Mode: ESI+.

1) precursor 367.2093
367.210 (100, C18H32NaO6+ (precursor)), 275.200 (22), 304.228 (21), 159.117 (12, C12H15+), 145.101 (11, C11H13+), 133.100 (10), 147.117 (10, C11H15+), 131.086 (10, C10H11+), 149.097 (9, C10H13O+), 91.054 (9, C7H7+), 239.181 (8), 119.085 (7), 135.081 (7, C9H11O+), 173.132 (7, C13H17+), 171.119 (7), 163.111 (7, C11H15O+), 276.227 (6), 121.101 (6), 157.099 (5), 105.068 (5), 95.088 (5)
Assignment: Likely formula C18H32O6 ([M+Na]+, ion C18H32NaO6+). Another ion of the same compound would help confirm this. (p = 0.90). Observed at 355 s.

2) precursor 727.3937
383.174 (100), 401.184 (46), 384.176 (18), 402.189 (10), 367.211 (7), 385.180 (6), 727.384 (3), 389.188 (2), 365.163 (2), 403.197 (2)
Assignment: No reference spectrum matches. Formula: undetermined. Observed at 358 s.

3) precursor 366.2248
366.224 (100, C18H33NNaO5+ (precursor)), 309.202 (12), 291.193 (9, C16H28NaO3+), 349.164 (2)
Assignment: Tentative composition C18H33NNaO5+. Another ion of the same compound would help confirm this. (p = 0.78). Observed at 385 s.

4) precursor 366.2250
366.224 (100, C18H33NNaO5+ (precursor)), 309.204 (11), 291.193 (10, C16H28NaO3+)
Assignment: Tentative composition C18H33NNaO5+. Another ion of the same compound would help confirm this. (p = 0.78). Observed at 386 s.

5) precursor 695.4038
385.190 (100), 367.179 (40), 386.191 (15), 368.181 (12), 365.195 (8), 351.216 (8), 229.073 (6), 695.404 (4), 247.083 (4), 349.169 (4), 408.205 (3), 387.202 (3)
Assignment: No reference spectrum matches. Formula: undetermined. Observed at 414 s.

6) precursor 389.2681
325.252 (100, C23H33O+), 147.117 (75, C11H15+), 145.101 (56, C11H13+), 353.246 (40, C24H33O2+), 199.147 (34, C15H19+), 307.241 (33, C23H31+), 213.162 (33, C16H21+), 371.255 (25, C24H35O3+), 326.255 (25), 335.236 (19, C24H31O+), 197.132 (17, C15H17+), 215.180 (16, C16H23+), 309.255 (16, C23H33+), 105.070 (15, C8H9+), 211.147 (14, C16H19+), 119.086 (13, C9H11+), 133.103 (12, C10H13+), 354.246 (12), 185.133 (11, C14H17+), 165.127 (11, C11H17O+), 149.022 (11, C8H5O3+), 229.158 (10, C16H21O+)
Assignment: Composition C24H37O4+; not identified further. Class: Steroids and steroid derivatives. This scan alone may not settle the call. (p = 0.98). Observed at 433 s.

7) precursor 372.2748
261.221 (100, C18H29O+), 243.210 (48, C18H27+), 149.096 (43, C10H13O+), 121.101 (42, C9H13+), 279.231 (41, C18H31O2+), 155.144 (38, C10H19O+), 135.116 (38, C10H15+), 107.085 (37, C8H11+), 181.158 (35, C12H21O+), 135.080 (32, C9H11O+), 233.226 (29, C17H29+), 145.100 (26, C11H13+), 131.085 (23, C10H11+), 219.210 (22, C16H27+), 141.127 (21, C9H17O+), 177.164 (21, C13H21+), 195.174 (20, C13H23O+), 95.086 (19, C7H11+), 262.222 (19), 153.088 (18), 149.131 (17, C11H17+), 308.257 (16, C19H34NO2+)
Assignment: Likely formula C20H37NO5 ([M+H]+, ion C20H38NO5+). Class: Carboxylic acids and derivatives. (p = 0.89). Observed at 437 s.
Chance of each structure for C20H37NO5 [M+H]+: CCCCCCCCC(O)C1CCC(CCCCC(=O)NCC(=O)O)O1 (in silico) (0.13); other (0.87)

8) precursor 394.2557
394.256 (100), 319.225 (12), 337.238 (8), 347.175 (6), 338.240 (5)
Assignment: Likely formula C20H37NO5 ([M+Na]+, ion C20H37NNaO5+). Class: Carboxylic acids and derivatives. Another ion of the same compound would help confirm this. (p = 0.83). Observed at 440 s.

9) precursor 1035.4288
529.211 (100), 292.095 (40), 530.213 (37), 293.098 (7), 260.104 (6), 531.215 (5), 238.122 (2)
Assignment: Composition C64H60N4NaO8+; not identified further. Much of the strong signal is not assigned to this ion. Observed at 481 s.

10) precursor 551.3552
551.355 (100, C31H51O8+ (precursor)), 465.244 (5, C25H37O8+), 508.237 (4)
Assignment: Tentative composition C31H51O8+. This scan alone may not settle the call. (p = 0.81). Observed at 523 s.

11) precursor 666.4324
184.073 (100, C5H15NO4P+), 484.398 (37, C28H54NO5+), 663.467 (22), 485.403 (16), 666.433 (12, C33H65NO10P+ (precursor)), 664.468 (6), 185.076 (6)
Assignment: Probably PC 25:1;O2, C33H64NO10P, as [M+H]+. (p = 0.79). Observed at 535 s.

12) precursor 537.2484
537.248 (100, C32H33N4O4+ (precursor)), 464.219 (27, C31H30NO3+), 465.228 (9, C29H29N4O2+), 509.250 (8, C31H33N4O3+), 466.230 (7), 440.221 (6, C29H30NO3+), 435.193 (5, C30H27O3+)
Assignment: Likely formula C32H32N4O4 ([M+H]+, ion C32H33N4O4+). This scan alone may not settle the call. (p = 0.75). Observed at 563 s.
Chance of each structure for C32H32N4O4 [M+H]+: C=Cc1c(C)c2cc3nc(cc4[nH]c(cc5nc(cc1[nH]2)C(C)=C5CC)c(C)c4C(=O)O)C(CCC(=O)O)=C3C (0.08); CCC1=C(C)C2=CC3=NC(=CC4=NC(=CC5=NC(=CC1=N2)C(C)=C5)C(C)=C4CCC(=O)O)C(CCC(=O)O)=C3C (0.04); other (0.88)

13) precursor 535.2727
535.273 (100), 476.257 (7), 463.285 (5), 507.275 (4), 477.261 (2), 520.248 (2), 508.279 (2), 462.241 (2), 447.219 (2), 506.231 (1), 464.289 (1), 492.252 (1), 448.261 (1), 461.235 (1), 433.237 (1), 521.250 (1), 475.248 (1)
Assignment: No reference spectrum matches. Tentative formulas, best first: C32H39O7+, score 0.08. Losses from the precursor: CO to 507.275. Observed at 619 s.

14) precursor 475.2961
251.045 (100, C12H12O4P+), 307.108 (89, C16H20O4P+), 363.170 (78, C20H28O4P+), 308.111 (19), 364.175 (17), 252.049 (14), 419.232 (11, C24H36O4P+), 461.302 (8), 473.326 (6)
Assignment: [M+H]+ of C28H43O4P; best candidate, uncertain: bis(2,4-ditert-butylphenyl) hydrogen phosphate, CC(C)(C)c1ccc(OP(=O)(O)Oc2ccc(C(C)(C)C)cc2C(C)(C)C)c(C(C)(C)C)c1. Class: Organic phosphoric acids and derivatives. (p = 0.57). Observed at 623 s.
Chance of each structure for C28H43O4P [M+H]+: bis(2,4-ditert-butylphenyl) hydrogen phosphate, CC(C)(C)c1ccc(OP(=O)(O)Oc2ccc(C(C)(C)C)cc2C(C)(C)C)c(C(C)(C)C)c1 (0.57); other (0.43)

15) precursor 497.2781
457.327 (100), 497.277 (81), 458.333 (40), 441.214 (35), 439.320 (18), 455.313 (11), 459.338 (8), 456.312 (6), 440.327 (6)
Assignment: Composition C28H43NaO4P+; not identified further. Another ion of the same compound would help confirm this. Much of the strong signal is not assigned to this ion. Observed at 623 s.

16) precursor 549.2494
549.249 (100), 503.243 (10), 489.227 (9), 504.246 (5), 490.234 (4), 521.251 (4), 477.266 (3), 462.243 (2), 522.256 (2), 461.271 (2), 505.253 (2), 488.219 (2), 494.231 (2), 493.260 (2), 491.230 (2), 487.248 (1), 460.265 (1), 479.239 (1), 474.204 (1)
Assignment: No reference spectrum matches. Tentative formulas, best first: C32H37O8+, score 0.40; C20H41N2O15+, score 0.12. Losses from the precursor: CO to 521.251, CH2O2 to 503.243, C2H4O2 to 489.227. Observed at 632 s.

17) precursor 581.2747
581.276 (100, C34H37N4O5+ (precursor)), 550.257 (18), 549.250 (13, C33H33N4O4+), 553.278 (12, C33H37N4O4+), 579.393 (10), 554.285 (9), 521.241 (9, C33H33N2O4+), 551.252 (8), 477.236 (7, C28H33N2O5+), 480.253 (6), 552.261 (6)
Assignment: Likely formula C34H36N4O5 ([M+H]+, ion C34H37N4O5+). This scan alone may not settle the call. (p = 0.74). Observed at 632 s.

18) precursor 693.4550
693.456 (100, C37H66NaO10+ (precursor)), 505.350 (16), 437.215 (11, C21H34NaO8+), 211.093 (10, C9H16NaO4+), 506.351 (5), 227.128 (3, C12H19O4+), 438.217 (3), 483.368 (3), 125.095 (1), 691.440 (1), 171.101 (1, C9H15O3+), 691.505 (1), 249.108 (1, C12H18NaO4+), 189.113 (1, C9H17O4+), 212.097 (1), 507.357 (1), 484.374 (1), 228.131 (1), 415.233 (1), 193.083 (1, C9H14NaO3+), 209.078 (1, C9H14NaO4+), 690.496 (1)
Assignment: Tentative composition C37H66NaO10+. Observed at 668 s.

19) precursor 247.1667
124.087 (100, C6H10N3+), 148.087 (35, C8H10N3+), 165.113 (15, C8H13N4+), 107.060 (10, C6H7N2+), 125.090 (8), 149.088 (3), 189.113 (3)
Assignment: Tentative composition C12H19N6+. (p = 0.74). Observed at 855 s.

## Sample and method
Species named by the depositors: Homo sapiens
Mass spectrometer: maXis
Title: Mattress Dust
Tags: asthma
Repository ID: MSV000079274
